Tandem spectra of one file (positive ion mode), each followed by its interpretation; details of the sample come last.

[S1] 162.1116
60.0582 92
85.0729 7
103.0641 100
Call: Best ion formula, uncertain: C7H16NO3+. A better scan would help confirm this. RT = 115 s

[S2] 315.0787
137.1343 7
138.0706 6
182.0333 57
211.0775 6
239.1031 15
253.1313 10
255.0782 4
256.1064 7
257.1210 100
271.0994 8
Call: Best ion formula, uncertain: C10H16N2NaO8+. A better scan would help confirm this. Much of the strong signal is not assigned to this ion. RT = 115 s

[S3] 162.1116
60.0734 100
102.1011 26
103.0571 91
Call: Best ion formula, uncertain: C7H16NO3+. A better scan would help confirm this. Much of the strong signal is not assigned to this ion. RT = 116 s

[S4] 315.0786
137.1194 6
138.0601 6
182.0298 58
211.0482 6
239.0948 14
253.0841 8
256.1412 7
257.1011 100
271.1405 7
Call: Best ion formula, uncertain: C10H16N2NaO8+. A better scan would help confirm this. Much of the strong signal is not assigned to this ion. RT = 116 s

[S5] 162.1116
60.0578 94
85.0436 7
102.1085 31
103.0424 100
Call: Best ion formula, uncertain: C7H16NO3+. A better scan would help confirm this. Much of the strong signal is not assigned to this ion. RT = 117 s

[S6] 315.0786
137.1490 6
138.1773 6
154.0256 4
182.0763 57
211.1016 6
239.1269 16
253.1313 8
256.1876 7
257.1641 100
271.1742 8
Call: The ion is C10H16N2NaO8+. A better scan would help confirm this. Much of the strong signal is not assigned to this ion. RT = 117 s

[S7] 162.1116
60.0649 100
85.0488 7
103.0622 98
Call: Best ion formula, uncertain: C7H16NO3+. A better scan would help confirm this. Much of the strong signal is not assigned to this ion. RT = 118 s

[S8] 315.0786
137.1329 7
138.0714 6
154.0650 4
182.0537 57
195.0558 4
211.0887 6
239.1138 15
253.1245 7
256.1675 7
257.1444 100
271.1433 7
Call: The ion is C10H16N2NaO8+. A better scan would help confirm this. Much of the strong signal is not assigned to this ion. RT = 118 s

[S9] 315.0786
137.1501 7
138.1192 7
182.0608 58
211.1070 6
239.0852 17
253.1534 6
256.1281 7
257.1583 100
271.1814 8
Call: The ion is C10H16N2NaO8+. A better scan would help confirm this. Much of the strong signal is not assigned to this ion. RT = 118 s

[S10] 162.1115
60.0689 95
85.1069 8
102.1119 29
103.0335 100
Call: Best ion formula, uncertain: C7H16NO3+. A better scan would help confirm this. Much of the strong signal is not assigned to this ion. RT = 119 s

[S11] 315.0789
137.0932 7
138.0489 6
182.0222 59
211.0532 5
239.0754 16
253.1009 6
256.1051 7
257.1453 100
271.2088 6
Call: The ion is C10H16N2NaO8+. A better scan would help confirm this. Much of the strong signal is not assigned to this ion. RT = 119 s

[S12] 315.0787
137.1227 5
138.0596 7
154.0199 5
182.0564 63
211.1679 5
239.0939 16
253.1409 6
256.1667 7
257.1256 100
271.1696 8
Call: Best ion formula, uncertain: C10H16N2NaO8+. A better scan would help confirm this. Much of the strong signal is not assigned to this ion. RT = 120 s

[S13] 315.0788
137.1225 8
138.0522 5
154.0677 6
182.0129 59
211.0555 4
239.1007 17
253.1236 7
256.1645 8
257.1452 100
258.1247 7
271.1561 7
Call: Best ion formula, uncertain: C10H16N2NaO8+. A better scan would help confirm this. Much of the strong signal is not assigned to this ion. RT = 121 s

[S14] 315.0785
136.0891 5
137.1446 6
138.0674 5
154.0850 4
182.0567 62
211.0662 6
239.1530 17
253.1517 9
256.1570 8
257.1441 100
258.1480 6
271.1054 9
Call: Best ion formula, uncertain: C10H16N2NaO8+. A better scan would help confirm this. Much of the strong signal is not assigned to this ion. RT = 122 s

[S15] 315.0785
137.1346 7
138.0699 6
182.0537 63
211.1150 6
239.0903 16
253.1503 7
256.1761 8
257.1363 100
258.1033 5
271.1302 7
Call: Best ion formula, uncertain: C10H16N2NaO8+. A better scan would help confirm this. Much of the strong signal is not assigned to this ion. RT = 123 s

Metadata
Sample origin: Homo sapiens
MS platform: LTQ Orbitrap Velos (Thermo Scientific)
Material: maternal plasma
Data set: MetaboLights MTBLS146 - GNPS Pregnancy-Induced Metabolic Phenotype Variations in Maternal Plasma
Tags: Homo sapiens
MassIVE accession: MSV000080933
